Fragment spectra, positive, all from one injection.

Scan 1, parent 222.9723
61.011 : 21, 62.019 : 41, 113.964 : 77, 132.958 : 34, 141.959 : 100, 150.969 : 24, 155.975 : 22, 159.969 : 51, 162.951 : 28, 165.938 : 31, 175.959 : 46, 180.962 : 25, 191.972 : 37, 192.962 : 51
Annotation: Reads as inorganic or metal-containing ion. Confidence 0.65. RT = 0.7 min

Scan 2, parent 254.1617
70.065 : 5 C4H8N+, 72.081 : 2, 84.081 : 3 C5H10N+, 86.097 : 6 C5H12N+, 110.071 : 4 C5H8N3+, 120.081 : 3 C8H10N+, 125.071 : 3, 129.102 : 3, 167.118 : 5 C9H15N2O+, 194.129 : 14 C10H16N3O+, 194.958 : 3, 195.113 : 76 C10H15N2O2+, 237.135 : 6 C11H17N4O2+, 254.161 : 100 precursor
Annotation: [M+H]+ of C11H19N5O2; a weak lead is Verpacamide A, NC(N)=NCCCC1NC(=O)C2CCCN2C1=O or something close to it. Class: Carboxylic acids and derivatives. Confidence 0.58. RT = 0.7 min.
Chance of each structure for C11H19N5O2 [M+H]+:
Verpacamide A, NC(N)=NCCCC1NC(=O)C2CCCN2C1=O 0.58
other 0.42

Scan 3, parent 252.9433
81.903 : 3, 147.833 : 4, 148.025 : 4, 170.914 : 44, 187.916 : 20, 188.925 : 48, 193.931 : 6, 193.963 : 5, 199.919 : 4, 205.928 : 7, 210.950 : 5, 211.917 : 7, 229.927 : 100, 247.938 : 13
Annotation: Reads as inorganic or metal-containing ion. Confidence 0.80. RT = 0.8 min

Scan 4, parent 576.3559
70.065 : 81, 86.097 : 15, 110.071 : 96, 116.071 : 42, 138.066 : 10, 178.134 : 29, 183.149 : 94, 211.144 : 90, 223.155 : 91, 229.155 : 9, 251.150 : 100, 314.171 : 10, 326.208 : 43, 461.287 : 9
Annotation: No confident match or formula. RT = 0.7 min

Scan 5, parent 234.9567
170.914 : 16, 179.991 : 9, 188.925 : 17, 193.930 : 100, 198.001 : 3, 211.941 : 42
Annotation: Reads as inorganic or metal-containing ion. Confidence 0.80. RT = 0.7 min

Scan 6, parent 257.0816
95.049 : 17 C6H7O+, 107.049 : 18 C7H7O+, 123.044 : 100 C7H7O2+, 134.956 : 33, 135.044 : 12 C8H7O2+, 137.023 : 8 C7H5O3+, 150.951 : 44, 163.039 : 54 C9H7O3+, 168.089 : 13, 168.962 : 7, 178.946 : 75, 192.974 : 6, 196.957 : 21, 257.081 : 81 precursor
Annotation: Tentatively Dihydrodaidzein, O=C1c2ccc(O)cc2OCC1c1ccc(O)cc1 (C15H12O4, [M+H]+). A better scan would help confirm this. Confidence 0.65. RT = 0.7 min.
Chance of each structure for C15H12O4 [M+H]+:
Dihydrodaidzein, O=C1c2ccc(O)cc2OCC1c1ccc(O)cc1 0.65
other 0.35

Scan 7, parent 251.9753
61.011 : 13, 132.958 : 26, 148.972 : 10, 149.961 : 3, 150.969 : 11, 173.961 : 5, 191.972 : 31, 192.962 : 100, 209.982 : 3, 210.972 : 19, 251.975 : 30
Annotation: Reads as inorganic or metal-containing ion. Confidence 0.80. RT = 0.7 min

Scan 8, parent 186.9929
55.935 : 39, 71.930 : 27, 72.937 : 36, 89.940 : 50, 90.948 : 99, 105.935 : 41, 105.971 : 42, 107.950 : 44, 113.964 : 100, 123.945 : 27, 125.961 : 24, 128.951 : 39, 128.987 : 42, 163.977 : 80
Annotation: Reads as inorganic or metal-containing ion. Confidence 0.80. RT = 0.7 min

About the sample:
Species: Eubacterium hallii
MS platform: Q Exactive
Study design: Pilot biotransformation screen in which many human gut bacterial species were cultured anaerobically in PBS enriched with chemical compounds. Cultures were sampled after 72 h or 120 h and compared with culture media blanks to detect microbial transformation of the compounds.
Sample: medium: PBS 1x enriched with chemical compounds; material: bacterial culture; time: 72 h; setting: anaerobic; method: reverse phase C18, positive mode, Q Exactive; extract: methanol-water 1:1
Data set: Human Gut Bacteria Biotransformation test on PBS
